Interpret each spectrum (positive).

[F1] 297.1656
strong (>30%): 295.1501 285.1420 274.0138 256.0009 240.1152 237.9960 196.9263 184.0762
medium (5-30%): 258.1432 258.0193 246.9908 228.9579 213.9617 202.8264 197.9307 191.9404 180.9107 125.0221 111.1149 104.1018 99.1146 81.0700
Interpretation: No confident match or formula. Observed at 449 s.

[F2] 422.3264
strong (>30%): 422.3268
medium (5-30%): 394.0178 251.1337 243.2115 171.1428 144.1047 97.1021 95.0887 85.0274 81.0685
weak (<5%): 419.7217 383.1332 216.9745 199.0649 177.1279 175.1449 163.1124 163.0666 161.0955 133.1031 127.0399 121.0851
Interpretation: Best ion formula, uncertain: C25H44NO4+. Observed at 432 s.

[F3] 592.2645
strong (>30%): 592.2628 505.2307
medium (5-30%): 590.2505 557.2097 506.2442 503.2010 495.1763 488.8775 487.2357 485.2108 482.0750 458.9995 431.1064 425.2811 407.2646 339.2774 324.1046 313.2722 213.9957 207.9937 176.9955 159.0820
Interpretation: Ion formula C28H44NNaO9P+; adduct and structure open. Another ion of the same compound would help confirm this. Observed at 429 s.

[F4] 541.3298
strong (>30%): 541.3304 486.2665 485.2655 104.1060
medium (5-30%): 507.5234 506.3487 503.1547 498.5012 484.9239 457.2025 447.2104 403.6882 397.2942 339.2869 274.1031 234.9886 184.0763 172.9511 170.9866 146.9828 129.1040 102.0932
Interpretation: Losses from the precursor: C4H8 to 485.2655. Observed at 467 s.

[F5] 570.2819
strong (>30%): 570.2800 [C28H45NO9P+ (precursor)] 385.2746 [C25H37O3+ (loss of C3H8NO6P)] 106.0501 [C3H8NO3+]
medium (5-30%): 568.3412 552.2736 [C28H43NO8P+ (loss of H2O)] 510.2110 483.2580 465.2421 [C25H38O6P+ (loss of C3H7NO3)] 398.2682 386.2711 [C24H36NO3+ (loss of C4H9O6P)] 311.2343 [C15H36O4P+] 260.0540 201.1614 184.0729 [C5H15NO4P+] 173.0210 [C3H10O6P+] 155.0093 [C3H8O5P+] 144.0884 143.0875 133.1005 [C10H13+] 131.0836 129.0679 88.0384 [C3H6NO2+]
Interpretation: Probably LPS 22:6, C28H44NO9P, as [M+H]+. Confidence 0.86. Observed at 431 s.

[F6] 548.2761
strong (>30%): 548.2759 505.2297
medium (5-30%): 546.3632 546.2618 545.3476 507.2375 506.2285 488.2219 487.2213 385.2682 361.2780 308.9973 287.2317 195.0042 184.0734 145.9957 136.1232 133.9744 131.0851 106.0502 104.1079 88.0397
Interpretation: Losses from the precursor: C3H6 to 506.2285. Observed at 431 s.

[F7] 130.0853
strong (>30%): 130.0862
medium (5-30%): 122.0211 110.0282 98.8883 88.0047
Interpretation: Best ion formula, uncertain: C6H12NO2+. Observed at 462 s.

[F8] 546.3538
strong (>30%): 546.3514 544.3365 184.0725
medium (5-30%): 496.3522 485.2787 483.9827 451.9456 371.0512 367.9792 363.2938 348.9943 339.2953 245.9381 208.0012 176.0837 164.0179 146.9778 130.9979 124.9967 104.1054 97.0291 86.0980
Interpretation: Probably LPC 20:3, C28H52NO7P, as [M+H]+. Observed at 453 s.

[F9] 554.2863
strong (>30%): 413.2682
medium (5-30%): 554.2814 [C26H46NNaO8P+ (precursor)] 552.3516 552.3071 552.2704 516.8156 496.3404 414.2717 354.2781 336.9750 211.0968 [C11H15O4+] 195.0013 187.1046 145.1012 [C11H13+] 131.0811 103.0408 95.0858 [C7H11+] 91.0523
weak (<5%): 352.2028 350.0612 274.1045 164.0026
Interpretation: Best ion formula, uncertain: C26H46NNaO8P+. Observed at 450 s.

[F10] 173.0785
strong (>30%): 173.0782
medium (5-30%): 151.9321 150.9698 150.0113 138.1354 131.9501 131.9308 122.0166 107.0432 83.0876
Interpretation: Best ion formula, uncertain: C6H14NaO4+. This spectrum alone may not be enough to confirm it. Observed at 452 s.

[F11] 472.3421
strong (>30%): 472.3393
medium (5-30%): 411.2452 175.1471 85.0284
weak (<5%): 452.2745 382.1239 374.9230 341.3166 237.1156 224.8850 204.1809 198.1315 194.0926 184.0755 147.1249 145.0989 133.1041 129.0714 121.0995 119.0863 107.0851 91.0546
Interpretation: No confident match or formula. Observed at 456 s.

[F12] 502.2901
strong (>30%): 502.2927 [C23H46NNaO7P+ (precursor)] 459.2475 [C21H41NaO7P+ (loss of C2H5N)]
medium (5-30%): 500.2511 486.3002 460.2466 [C20H40NNaO7P+ (loss of C3H6)] 455.9443 443.2652 363.2931 362.2917 339.2879 332.2950 [C22H38NO+ (loss of CH8NaO6P)] 317.8734 317.8402 271.2410 221.9691 195.0031 [C3H9NaO6P+] 184.0724 164.0069 153.1301 97.0653 [C6H9O+]
weak (<5%): 177.0854 125.0039
Interpretation: A weak lead: LPE 18:1, C23H46NO7P, [M+Na]+. Confidence 0.51. Observed at 463 s.

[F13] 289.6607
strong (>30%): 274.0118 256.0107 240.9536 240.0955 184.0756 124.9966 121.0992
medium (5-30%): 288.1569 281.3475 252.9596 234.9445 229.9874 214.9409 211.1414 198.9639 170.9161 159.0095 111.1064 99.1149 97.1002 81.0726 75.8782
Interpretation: No confident match or formula. Observed at 465 s.

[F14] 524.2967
strong (>30%): 522.3560 339.2872 [C21H39O3+ (loss of C3H8NO6P)] 184.0732 [C5H15NO4P+]
medium (5-30%): 524.2972 [C24H47NO9P+ (precursor)] 506.2841 [C24H45NO8P+ (loss of H2O)] 419.2549 [C21H40O6P+ (loss of C3H7NO3)] 352.2880 340.2968 186.0774 185.0806 [C9H13O4+] 155.0102 [C3H8O5P+] 125.0022 106.0490 [C3H8NO3+] 104.1070 [C5H14NO+] 88.0394 [C3H6NO2+]
weak (<5%): 353.2803 [C18H42O4P+ (loss of C6H5NO5)] 86.0961 [C5H12N+]
Interpretation: Ion formula C24H47NO9P+; adduct and structure open. Class: Glycerophospholipids. Confidence 1.00. Observed at 461 s.

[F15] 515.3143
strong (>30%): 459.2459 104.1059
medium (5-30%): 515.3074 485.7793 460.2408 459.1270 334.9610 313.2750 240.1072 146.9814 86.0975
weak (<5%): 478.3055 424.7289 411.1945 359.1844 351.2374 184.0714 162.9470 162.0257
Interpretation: Not annotated. Observed at 452 s.

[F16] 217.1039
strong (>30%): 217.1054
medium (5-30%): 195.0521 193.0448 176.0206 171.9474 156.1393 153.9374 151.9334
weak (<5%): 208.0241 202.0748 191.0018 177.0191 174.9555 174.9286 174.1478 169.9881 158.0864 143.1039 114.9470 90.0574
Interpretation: Losses from the precursor: C2H2O3 to 143.1039. Observed at 447 s.

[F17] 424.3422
strong (>30%): 424.3419 [C25H46NO4+ (precursor)]
medium (5-30%): 85.0279 [C4H5O2+]
weak (<5%): 263.2389 193.1596 [C13H21O+] 165.1276 [C11H17O+] 151.1126 [C10H15O+] 144.1041 133.1012 [C10H13+] 97.1015 [C7H13+] 86.0317 83.0855 [C6H11+]
Interpretation: Ion formula C25H46NO4+; adduct and structure open. Class: Fatty Acyls. Confidence 1.00. Observed at 457 s.

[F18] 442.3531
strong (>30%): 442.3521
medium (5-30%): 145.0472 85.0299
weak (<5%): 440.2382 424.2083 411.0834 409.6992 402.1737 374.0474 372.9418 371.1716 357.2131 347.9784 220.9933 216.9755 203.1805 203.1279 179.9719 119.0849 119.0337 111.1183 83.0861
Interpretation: Unassigned. Observed at 434 s.

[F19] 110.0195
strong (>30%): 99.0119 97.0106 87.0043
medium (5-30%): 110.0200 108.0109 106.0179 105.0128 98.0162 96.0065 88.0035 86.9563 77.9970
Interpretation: Reads as magnesium adduct ion (MgC2H7O2Na+). Confidence 0.81. Observed at 457 s.

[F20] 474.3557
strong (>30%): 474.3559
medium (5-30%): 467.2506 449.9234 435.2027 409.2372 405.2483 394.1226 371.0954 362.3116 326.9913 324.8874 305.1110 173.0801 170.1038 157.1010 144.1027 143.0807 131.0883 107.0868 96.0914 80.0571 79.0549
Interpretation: Best ion formula, uncertain: C29H48NO4+. Observed at 470 s.

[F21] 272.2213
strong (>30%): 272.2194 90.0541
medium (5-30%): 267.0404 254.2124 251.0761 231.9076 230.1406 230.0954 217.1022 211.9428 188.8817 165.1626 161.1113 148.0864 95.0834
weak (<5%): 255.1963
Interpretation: Candidate ion formulas, none certain: C15H30NO3+ 0.89. If right, neutral C15H29NO3, [M+H]+. If C15H30NO3+: main product ions: 255.1963 C15H27O3+, 254.2124 C15H28NO2+, 165.1626 C12H21+, 90.0541 C3H8NO2+. Observed at 438 s.

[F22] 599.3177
strong (>30%): 339.2897 [C21H39O3+]
medium (5-30%): 597.3757 597.3262 596.3797 596.2906 594.2994 581.3405 579.2411 564.2828 544.3379 539.1213 340.2891 326.8928 274.0945 261.0413 208.0045 203.1362 184.0713 174.0295 173.0258 155.0081 104.1062
Interpretation: A weak lead: LPI 18:1, C27H51O12P, [M+H]+. This scan alone may not settle the call. Confidence 0.69. Observed at 463 s.

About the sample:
Instrument: maXis
Sample: run type: pooled QC
Study: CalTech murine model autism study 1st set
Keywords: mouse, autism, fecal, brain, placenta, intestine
